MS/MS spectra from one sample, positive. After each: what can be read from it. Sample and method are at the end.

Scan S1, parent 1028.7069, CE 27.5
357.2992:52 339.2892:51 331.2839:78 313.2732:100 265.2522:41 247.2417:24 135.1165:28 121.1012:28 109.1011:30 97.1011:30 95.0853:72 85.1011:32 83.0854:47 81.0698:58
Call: By mass alone: 135.1165 C10H15+, 121.1012 C9H13+, 109.1011 C8H13+, 97.1011 C7H13+, 95.0853 C7H11+, 85.1011 C6H13+, 83.0854 C6H11+, 81.0698 C6H9+. Formula: undetermined. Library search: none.

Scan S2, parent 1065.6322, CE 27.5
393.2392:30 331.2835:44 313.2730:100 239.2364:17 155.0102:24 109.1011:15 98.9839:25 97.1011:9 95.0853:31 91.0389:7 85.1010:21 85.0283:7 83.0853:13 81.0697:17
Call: By mass alone: 109.1011 C8H13+, 97.1011 C7H13+, 95.0853 C7H11+, 91.0389 C3H7O3+, 85.1010 C6H13+, 85.0283 C4H5O2+, 83.0853 C6H11+, 81.0697 C6H9+. Formula: undetermined. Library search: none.

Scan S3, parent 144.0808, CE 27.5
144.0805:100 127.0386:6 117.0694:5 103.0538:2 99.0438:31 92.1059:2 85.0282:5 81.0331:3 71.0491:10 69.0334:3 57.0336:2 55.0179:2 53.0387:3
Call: Ion formula C10H10N+; adduct and structure open.

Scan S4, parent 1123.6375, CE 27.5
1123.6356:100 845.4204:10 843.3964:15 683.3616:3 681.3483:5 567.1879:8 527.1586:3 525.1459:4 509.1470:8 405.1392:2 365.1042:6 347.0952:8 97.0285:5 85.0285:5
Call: By mass alone: 97.0285 C5H5O2+, 85.0285 C4H5O2+. Formula: undetermined. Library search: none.

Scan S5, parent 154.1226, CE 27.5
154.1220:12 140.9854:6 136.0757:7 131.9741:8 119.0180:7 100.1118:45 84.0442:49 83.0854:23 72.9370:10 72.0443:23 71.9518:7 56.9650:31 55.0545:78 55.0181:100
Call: Ion C9H16NO+, likely [M+H]+ of C9H15NO; structure open. Estimated probability 0.73.
Annotated peaks: 55.0181 C3H3O+ loss of C6H13N | 55.0545 C4H7+ loss of C5H9NO | 72.0443 C3H6NO+ loss of C6H10 | 83.0854 C6H11+ loss of C3H5NO | 84.0442 C4H6NO+ loss of C5H10 | 100.1118 C6H14N+ loss of C3H2O | 154.1220 precursor

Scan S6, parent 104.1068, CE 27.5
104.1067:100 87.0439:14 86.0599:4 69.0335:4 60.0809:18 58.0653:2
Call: Best structure, with high confidence: Choline, C[N+](C)(C)CCO (C5H14NO, [M]+).

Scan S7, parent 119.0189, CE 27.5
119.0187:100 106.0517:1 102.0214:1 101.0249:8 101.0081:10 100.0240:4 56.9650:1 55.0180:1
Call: Mass differences fit H2O to 101.0081. Formula: undetermined. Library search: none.

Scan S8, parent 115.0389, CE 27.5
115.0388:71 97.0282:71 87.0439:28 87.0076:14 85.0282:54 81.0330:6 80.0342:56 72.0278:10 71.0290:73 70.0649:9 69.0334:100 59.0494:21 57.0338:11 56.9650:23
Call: Ion C5H7O3+, likely [M+H]+ of C5H6O3; structure open. Estimated probability 0.74.
Annotated peaks: 57.0338 C3H5O+ loss of C2H2O2 | 59.0494 C3H7O+ loss of C2O2 | 69.0334 C4H5O+ loss of CH2O2 | 85.0282 C4H5O2+ loss of CH2O | 87.0076 C3H3O3+ loss of C2H4 | 87.0439 C4H7O2+ loss of CO | 97.0282 C5H5O2+ loss of H2O | 115.0388 precursor

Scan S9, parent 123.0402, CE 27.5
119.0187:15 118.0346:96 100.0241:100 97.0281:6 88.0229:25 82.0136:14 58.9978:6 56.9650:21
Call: Reads as magnesium adduct ion (MgC4H7N2O+). Estimated probability 0.92.

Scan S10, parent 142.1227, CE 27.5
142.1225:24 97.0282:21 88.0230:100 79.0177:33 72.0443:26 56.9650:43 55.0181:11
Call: Best ion formula, uncertain: C8H16NO+. Much of the strong signal is not assigned to this ion.

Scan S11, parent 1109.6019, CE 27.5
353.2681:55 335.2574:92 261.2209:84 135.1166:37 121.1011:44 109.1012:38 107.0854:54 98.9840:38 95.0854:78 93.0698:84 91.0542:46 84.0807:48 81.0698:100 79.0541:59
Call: By mass alone: 135.1166 C10H15+, 121.1011 C9H13+, 109.1012 C8H13+, 107.0854 C8H11+, 95.0854 C7H11+, 93.0698 C7H9+, 91.0542 C7H7+, 84.0807 C5H10N+, 81.0698 C6H9+, 79.0541 C6H7+. Commonly read as 91.0542 (benzyl or tropylium), 84.0807 (lysine or pipecolate immonium), though other structures fit. Formula: undetermined. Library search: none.

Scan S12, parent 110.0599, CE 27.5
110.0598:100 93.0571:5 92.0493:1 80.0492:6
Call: [M+H]+ of C6H7NO, probably 3-pyridinemethanol, OCc1cccnc1. Class: Pyridines and derivatives. Estimated probability 0.87.
Ranked candidates for C6H7NO [M+H]+: 3-pyridinemethanol, OCc1cccnc1 (0.87) | pyridin-1-ium-1-ylmethanolate, [O-]C[n+]1ccccc1 (0.04) | other (0.09)
Annotated peaks: 80.0492 C5H6N+ loss of CH2O | 92.0493 C6H6N+ loss of H2O | 93.0571 C6H7N+• | 110.0598 precursor

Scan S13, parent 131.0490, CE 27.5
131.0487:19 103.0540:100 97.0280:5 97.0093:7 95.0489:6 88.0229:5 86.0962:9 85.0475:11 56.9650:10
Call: Tentatively Cinnamic acid, O=C(O)C=Cc1ccccc1 (C9H8O2, [M+H-H2O]+). The call may need more than this one scan. Estimated probability 0.51.
Ranked candidates for C9H8O2 [M+H-H2O]+: Cinnamic acid, O=C(O)C=Cc1ccccc1 (0.51) | other (0.49)
Annotated peaks: 103.0540 C8H7+ loss of CO | 131.0487 precursor

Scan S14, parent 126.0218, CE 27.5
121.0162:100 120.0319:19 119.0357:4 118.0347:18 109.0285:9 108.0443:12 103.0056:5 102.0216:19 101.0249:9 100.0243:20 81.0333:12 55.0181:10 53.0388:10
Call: By mass alone: 53.0388 C4H5+. Formula: undetermined. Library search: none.

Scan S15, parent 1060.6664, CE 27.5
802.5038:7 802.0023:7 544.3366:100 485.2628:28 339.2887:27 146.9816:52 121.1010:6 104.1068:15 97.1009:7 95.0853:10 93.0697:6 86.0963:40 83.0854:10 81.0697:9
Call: By mass alone: 121.1010 C9H13+, 104.1068 C5H14NO+, 97.1009 C7H13+, 95.0853 C7H11+, 93.0697 C7H9+, 86.0963 C5H12N+, 83.0854 C6H11+, 81.0697 C6H9+. Commonly read as 104.1068 (choline), though other structures fit. Formula: undetermined. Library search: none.

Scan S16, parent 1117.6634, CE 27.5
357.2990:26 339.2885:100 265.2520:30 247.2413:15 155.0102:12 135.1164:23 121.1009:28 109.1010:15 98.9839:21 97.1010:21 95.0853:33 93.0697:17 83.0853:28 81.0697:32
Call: By mass alone: 135.1164 C10H15+, 121.1009 C9H13+, 109.1010 C8H13+, 97.1010 C7H13+, 95.0853 C7H11+, 93.0697 C7H9+, 83.0853 C6H11+, 81.0697 C6H9+. Formula: undetermined. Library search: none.

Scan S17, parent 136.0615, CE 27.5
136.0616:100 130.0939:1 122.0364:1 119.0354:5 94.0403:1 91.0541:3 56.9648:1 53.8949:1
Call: Best ion formula, uncertain: C5H6N5+. The call may need more than this one scan. Estimated probability 0.84.
Annotated peaks: 94.0403 C4H4N3+ loss of CH2N2 | 119.0354 C5H3N4+ loss of NH3 | 136.0616 precursor

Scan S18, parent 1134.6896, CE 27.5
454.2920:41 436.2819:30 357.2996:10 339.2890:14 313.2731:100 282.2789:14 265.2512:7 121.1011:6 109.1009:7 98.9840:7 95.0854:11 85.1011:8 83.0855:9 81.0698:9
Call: By mass alone: 121.1011 C9H13+, 109.1009 C8H13+, 95.0854 C7H11+, 85.1011 C6H13+, 83.0855 C6H11+, 81.0698 C6H9+. Formula: undetermined. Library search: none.

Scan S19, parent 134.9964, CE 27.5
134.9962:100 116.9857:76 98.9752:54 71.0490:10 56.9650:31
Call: Reads as inorganic or metal-containing ion. Estimated probability 0.80.

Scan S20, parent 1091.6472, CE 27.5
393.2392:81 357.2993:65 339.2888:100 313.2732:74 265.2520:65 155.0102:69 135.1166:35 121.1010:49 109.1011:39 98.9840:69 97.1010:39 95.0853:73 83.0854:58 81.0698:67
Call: By mass alone: 135.1166 C10H15+, 121.1010 C9H13+, 109.1011 C8H13+, 97.1010 C7H13+, 95.0853 C7H11+, 83.0854 C6H11+, 81.0698 C6H9+. Formula: undetermined. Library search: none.

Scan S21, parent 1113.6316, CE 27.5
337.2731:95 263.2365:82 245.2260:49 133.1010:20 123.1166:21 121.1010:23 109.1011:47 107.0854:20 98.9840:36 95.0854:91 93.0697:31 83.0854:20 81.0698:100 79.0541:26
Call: By mass alone: 133.1010 C10H13+, 123.1166 C9H15+, 121.1010 C9H13+, 109.1011 C8H13+, 107.0854 C8H11+, 95.0854 C7H11+, 93.0697 C7H9+, 83.0854 C6H11+, 81.0698 C6H9+, 79.0541 C6H7+. Formula: undetermined. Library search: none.

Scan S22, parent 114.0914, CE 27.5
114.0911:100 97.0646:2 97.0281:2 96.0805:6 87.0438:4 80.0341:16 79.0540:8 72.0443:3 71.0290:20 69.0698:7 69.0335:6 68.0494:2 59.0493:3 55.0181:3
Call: Best ion formula, uncertain: C6H12NO+. The call may need more than this one scan.

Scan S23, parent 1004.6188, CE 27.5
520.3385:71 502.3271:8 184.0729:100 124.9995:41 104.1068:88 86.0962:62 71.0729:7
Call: By mass alone: 104.1068 C5H14NO+, 86.0962 C5H12N+. Commonly read as 104.1068 (choline), though other structures fit. Formula: undetermined. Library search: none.

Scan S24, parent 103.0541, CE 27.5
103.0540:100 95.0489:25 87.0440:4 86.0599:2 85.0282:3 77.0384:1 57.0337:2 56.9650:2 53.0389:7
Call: Best ion formula, uncertain: C8H7+. The call may need more than this one scan.

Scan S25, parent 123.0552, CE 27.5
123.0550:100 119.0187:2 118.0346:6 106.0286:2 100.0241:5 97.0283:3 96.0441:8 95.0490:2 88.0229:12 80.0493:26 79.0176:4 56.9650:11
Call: [M+H]+ of C6H6N2O, probably Nicotinamide, NC(=O)c1cccnc1. Class: Pyridines and derivatives. Estimated probability 0.84.
Ranked candidates for C6H6N2O [M+H]+: Nicotinamide, NC(=O)c1cccnc1 (0.84) | other (0.16)
Annotated peaks: 79.0176 C5H3O+ loss of CH4N2 | 80.0493 C5H6N+ loss of HNCO | 96.0441 C5H6NO+ loss of HCN | 106.0286 C6H4NO+ loss of NH3 | 123.0550 precursor

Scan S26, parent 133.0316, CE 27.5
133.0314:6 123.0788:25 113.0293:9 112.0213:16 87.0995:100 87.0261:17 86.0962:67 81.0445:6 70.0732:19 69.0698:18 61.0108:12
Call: Mass differences fit CH2O2 to 87.0261. By mass alone: 69.0698 C5H9+. Formula: undetermined. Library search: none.

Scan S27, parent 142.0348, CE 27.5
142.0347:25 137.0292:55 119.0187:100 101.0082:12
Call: Reads as magnesium adduct ion (MgC4H8NO3+). Estimated probability 0.95.

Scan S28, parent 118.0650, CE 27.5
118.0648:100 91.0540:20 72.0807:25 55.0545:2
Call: Ion formula C8H8N+; adduct and structure open.

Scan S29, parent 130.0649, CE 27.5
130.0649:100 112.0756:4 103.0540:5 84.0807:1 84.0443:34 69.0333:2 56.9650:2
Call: Mass differences fit HCN to 103.0540. By mass alone: 103.0540 C8H7+. Formula: undetermined. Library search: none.

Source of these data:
Study organism: Manihot esculenta
Instrument: Q Exactive
Data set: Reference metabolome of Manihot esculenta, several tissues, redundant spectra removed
